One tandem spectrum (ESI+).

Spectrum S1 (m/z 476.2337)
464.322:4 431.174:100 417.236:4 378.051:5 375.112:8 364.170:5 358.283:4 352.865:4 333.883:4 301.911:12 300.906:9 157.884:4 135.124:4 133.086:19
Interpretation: Candidate ion formulas, none certain: C18H38NO13+, score 0.20. Neutral losses: C2H7N to 431.174. Fragments with one fitting formula: 133.086 C6H13O3+. Commonly read as 133.086 (polyethylene glycol unit), though other structures fit. Observed at 14.6 min.

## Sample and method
Source: Homo sapiens
Acquired on: LTQ Orbitrap Velos
Run details: time: 0 h; strain: Calu-3; extract: MPLEx chloroform/methanol, organic phase (lipids); method: lipidomics LC-MS/MS, positive mode, C18 column, LTQ Orbitrap Velos; material: cultured lung cells, lipid extract; treatment: mock infection
Project: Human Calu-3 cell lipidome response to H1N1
Keywords: omics, lipidomics, H7N9
